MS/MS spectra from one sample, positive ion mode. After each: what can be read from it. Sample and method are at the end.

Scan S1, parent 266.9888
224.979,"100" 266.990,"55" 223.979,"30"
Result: Reads as inorganic or metal-containing ion. Confidence 0.80. RT = 5129 s

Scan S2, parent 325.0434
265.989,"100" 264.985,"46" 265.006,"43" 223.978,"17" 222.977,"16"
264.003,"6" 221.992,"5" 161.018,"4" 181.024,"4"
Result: Reads as calcium adduct ion (CaC16H15NO2S+). Confidence 0.63. RT = 5134 s

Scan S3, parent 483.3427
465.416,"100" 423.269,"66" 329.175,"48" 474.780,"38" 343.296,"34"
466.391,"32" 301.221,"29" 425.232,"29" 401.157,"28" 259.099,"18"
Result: Ion formula probably C29H48NaO4+. Another ion of the same compound would help confirm this. RT = 5113 s

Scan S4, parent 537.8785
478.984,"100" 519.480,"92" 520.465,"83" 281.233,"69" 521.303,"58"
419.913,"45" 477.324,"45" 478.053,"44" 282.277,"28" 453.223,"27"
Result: Reads as inorganic or metal-containing ion. This scan alone may not settle the call. Confidence 0.78. RT = 5102 s

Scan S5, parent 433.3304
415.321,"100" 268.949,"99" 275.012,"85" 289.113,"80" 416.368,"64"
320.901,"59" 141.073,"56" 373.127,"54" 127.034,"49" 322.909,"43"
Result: Ion formula probably C27H45O4+. Much of the strong signal is not assigned to this ion. RT = 5108 s

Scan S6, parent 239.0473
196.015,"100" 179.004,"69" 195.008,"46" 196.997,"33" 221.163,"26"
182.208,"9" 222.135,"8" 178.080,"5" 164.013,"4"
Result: Reads as inorganic or metal-containing ion. This scan alone may not settle the call. Confidence 0.78. RT = 5114 s

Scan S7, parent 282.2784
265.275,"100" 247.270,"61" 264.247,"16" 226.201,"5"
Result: Ion formula probably C18H36NO+. RT = 5117 s

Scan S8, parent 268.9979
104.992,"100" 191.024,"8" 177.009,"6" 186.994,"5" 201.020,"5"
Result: Reads as salt cluster ion (C6H9O6Na4+). This scan alone may not settle the call. Confidence 0.95. RT = 5144 s

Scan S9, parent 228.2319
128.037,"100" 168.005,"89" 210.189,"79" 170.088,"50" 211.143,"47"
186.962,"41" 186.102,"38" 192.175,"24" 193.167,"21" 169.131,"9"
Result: Ion formula probably C14H30NO+. This scan alone may not settle the call. Much of the strong signal is not assigned to this ion. RT = 5120 s

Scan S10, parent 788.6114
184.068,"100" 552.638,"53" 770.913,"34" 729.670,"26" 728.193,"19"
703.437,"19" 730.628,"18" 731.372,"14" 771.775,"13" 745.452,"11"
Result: Ion formula probably C44H87NO8P+. RT = 5094 s

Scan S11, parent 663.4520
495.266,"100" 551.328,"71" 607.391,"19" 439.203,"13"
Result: Tentatively Tris(2,4-di-tert-butylphenyl)phosphate, CC(C)(C)c1ccc(OP(=O)(Oc2ccc(C(C)(C)C)cc2C(C)(C)C)Oc2ccc(C(C)(C)C)cc2C(C)(C)C)c(C(C)(C)C)c1 (C42H63O4P, [M+H]+). Class: Organic phosphoric acids and derivatives. Confidence 0.54. RT = 5131 s.
Chance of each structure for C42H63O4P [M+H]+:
  Tris(2,4-di-tert-butylphenyl)phosphate, CC(C)(C)c1ccc(OP(=O)(Oc2ccc(C(C)(C)C)cc2C(C)(C)C)Oc2ccc(C(C)(C)C)cc2C(C)(C)C)c(C(C)(C)C)c1 (54%)
  tris(3,5-ditert-butylphenyl) phosphate, CC(C)(C)c1cc(OP(=O)(Oc2cc(C(C)(C)C)cc(C(C)(C)C)c2)Oc2cc(C(C)(C)C)cc(C(C)(C)C)c2)cc(C(C)(C)C)c1 (4%)
  other (42%)
Peaks:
  439.203 = C26H32O4P+
  495.266 = C30H40O4P+ (C12H24 lost)
  551.328 = C34H48O4P+ (C8H16 lost)
  607.391 = C38H56O4P+ (C4H8 lost)

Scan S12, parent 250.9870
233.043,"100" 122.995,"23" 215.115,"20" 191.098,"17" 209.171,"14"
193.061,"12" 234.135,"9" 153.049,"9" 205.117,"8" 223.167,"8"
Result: Reads as inorganic or metal-containing ion. This scan alone may not settle the call. Confidence 0.78. RT = 5136 s

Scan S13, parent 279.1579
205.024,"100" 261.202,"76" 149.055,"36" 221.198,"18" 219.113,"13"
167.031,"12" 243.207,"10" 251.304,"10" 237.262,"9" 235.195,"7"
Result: Ion formula probably C16H23O4+. This scan alone may not settle the call. Much of the strong signal is not assigned to this ion. RT = 5111 s

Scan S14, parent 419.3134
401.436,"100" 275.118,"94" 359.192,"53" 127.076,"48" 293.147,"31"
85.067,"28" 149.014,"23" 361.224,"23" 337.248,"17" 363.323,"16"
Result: Ion formula probably C26H43O4+. This scan alone may not settle the call. Much of the strong signal is not assigned to this ion. RT = 5118 s

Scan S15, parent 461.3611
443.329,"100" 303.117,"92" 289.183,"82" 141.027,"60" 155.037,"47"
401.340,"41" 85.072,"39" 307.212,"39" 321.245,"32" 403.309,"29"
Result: Ion formula probably C29H49O4+. This scan alone may not settle the call. Much of the strong signal is not assigned to this ion. RT = 5106 s

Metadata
Organism or sample type: Homo sapiens
Acquired on: LTQ Orbitrap Velos
Study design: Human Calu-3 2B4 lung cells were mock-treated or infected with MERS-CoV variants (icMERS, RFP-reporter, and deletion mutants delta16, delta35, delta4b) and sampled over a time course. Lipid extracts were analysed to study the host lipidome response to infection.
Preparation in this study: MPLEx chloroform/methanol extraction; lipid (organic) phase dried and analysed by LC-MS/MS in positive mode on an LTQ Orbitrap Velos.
This injection: material: Calu-3 2B4 cells; treatment: icMERS-CoV infection; time: 0 hours; method: lipidomics, positive mode
Project: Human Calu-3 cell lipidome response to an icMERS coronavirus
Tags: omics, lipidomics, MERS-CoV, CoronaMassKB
